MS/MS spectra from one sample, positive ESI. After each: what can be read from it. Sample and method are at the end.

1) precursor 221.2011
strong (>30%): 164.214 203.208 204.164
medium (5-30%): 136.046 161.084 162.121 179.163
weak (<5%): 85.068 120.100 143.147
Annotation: Ion formula probably C14H25N2+. This ion alone may not settle the call. Much of the strong signal is not assigned to this ion. Eluted at 84.2 min.

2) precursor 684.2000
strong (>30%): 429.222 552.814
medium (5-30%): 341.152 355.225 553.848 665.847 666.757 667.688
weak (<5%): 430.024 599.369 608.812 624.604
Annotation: Likely siloxane background ion. A better scan would help confirm this. Confidence 0.93. Eluted at 84.3 min.

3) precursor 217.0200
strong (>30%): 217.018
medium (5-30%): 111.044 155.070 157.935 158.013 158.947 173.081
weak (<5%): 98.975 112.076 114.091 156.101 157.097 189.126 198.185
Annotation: No confident formula. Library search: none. Eluted at 83.9 min.

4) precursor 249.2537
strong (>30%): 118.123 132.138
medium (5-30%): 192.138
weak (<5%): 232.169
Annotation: Small ions: 132.138 C7H18NO+, 118.123 C6H16NO+. No confident formula. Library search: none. Eluted at 84.0 min.

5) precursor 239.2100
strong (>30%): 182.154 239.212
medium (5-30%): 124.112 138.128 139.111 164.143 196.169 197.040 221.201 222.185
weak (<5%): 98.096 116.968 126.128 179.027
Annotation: Ion C14H27N2O+, likely [M+H]+ of C14H26N2O; structure open. Confidence 0.71. Eluted at 84.1 min.
Peak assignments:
98.096 = C6H12N+
124.112 = C8H14N+
126.128 = C8H16N+
138.128 = C9H16N+
139.111 = C9H15O+
164.143 = C11H18N+
182.154 = C11H20NO+
196.169 = C12H22NO+
221.201 = C14H25N2+
222.185 = C14H24NO+
239.212 = precursor

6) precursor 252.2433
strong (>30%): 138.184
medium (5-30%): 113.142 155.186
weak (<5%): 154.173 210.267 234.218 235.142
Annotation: Ion formula C15H30N3+; adduct and structure open. A better scan would help confirm this. Much of the strong signal is not assigned to this ion. Eluted at 84.2 min.

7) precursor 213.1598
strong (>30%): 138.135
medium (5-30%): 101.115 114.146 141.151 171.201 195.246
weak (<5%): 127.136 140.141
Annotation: Ion formula C11H21N2O2+; adduct and structure open. A better scan would help confirm this. Much of the strong signal is not assigned to this ion. Eluted at 84.7 min.

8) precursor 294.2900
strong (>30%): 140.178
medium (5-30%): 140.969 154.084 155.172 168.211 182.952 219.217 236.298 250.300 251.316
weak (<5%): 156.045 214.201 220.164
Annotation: Ion formula C18H36N3+; adduct and structure open. A better scan would help confirm this. Much of the strong signal is not assigned to this ion. Eluted at 84.6 min.

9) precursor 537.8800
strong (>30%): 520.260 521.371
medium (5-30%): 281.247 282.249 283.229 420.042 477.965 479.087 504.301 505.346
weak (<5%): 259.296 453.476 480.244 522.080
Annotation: Likely inorganic or metal-containing ion. A better scan would help confirm this. Confidence 0.78. Eluted at 84.5 min.

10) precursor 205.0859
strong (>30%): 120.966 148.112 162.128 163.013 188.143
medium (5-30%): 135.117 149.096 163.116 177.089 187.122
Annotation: Ion formula probably C12H13O3+. The call may need more than this one scan. Eluted at 84.6 min.

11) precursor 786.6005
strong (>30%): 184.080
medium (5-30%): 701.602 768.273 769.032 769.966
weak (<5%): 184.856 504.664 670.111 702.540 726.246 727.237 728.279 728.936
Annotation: Ion formula probably C44H85NO8P+. Eluted at 84.8 min.

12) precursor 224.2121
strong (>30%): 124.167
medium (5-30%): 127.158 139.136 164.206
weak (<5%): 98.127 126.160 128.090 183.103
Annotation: Ion formula C13H26N3+; adduct and structure open. A better scan would help confirm this. Much of the strong signal is not assigned to this ion. Eluted at 84.2 min.

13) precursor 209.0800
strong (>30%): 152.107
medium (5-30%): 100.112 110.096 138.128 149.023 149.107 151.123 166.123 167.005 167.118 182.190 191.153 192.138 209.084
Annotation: Ion formula probably C11H13O4+. A better scan would help confirm this. Eluted at 83.9 min.

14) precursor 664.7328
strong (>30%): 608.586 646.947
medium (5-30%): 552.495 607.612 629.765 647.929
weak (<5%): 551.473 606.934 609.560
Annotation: Likely inorganic or metal-containing ion. Confidence 0.80. Eluted at 83.8 min.

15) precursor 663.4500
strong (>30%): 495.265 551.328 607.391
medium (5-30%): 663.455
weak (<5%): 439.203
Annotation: Likely Tris(2,4-di-tert-butylphenyl)phosphate, CC(C)(C)c1ccc(OP(=O)(Oc2ccc(C(C)(C)C)cc2C(C)(C)C)Oc2ccc(C(C)(C)C)cc2C(C)(C)C)c(C(C)(C)C)c1 (C42H63O4P, [M+H]+). Likely class: Organic phosphoric acids and derivatives. Confidence 0.80. Eluted at 83.8 min.
Peak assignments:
495.265 = C30H40O4P+
551.328 = C34H48O4P+
607.391 = C38H56O4P+
663.455 = precursor
Candidates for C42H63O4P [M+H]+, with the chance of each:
Tris(2,4-di-tert-butylphenyl)phosphate, CC(C)(C)c1ccc(OP(=O)(Oc2ccc(C(C)(C)C)cc2C(C)(C)C)Oc2ccc(C(C)(C)C)cc2C(C)(C)C)c(C(C)(C)C)c1 0.80
tris(3,5-ditert-butylphenyl) phosphate, CC(C)(C)c1cc(OP(=O)(Oc2cc(C(C)(C)C)cc(C(C)(C)C)c2)Oc2cc(C(C)(C)C)cc(C(C)(C)C)c2)cc(C(C)(C)C)c1 0.04
not listed 0.16

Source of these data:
Organism: Homo sapiens
Mass spectrometer: LTQ Orbitrap Velos
Study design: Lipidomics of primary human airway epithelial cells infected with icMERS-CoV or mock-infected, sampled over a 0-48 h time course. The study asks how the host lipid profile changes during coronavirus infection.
This injection: time: 48 h; material: primary human airway epithelial cells; method: lipidomics LC-MS/MS positive mode, HSS T3 column, LTQ Orbitrap Velos; treatment: icMERS-CoV infection
Project: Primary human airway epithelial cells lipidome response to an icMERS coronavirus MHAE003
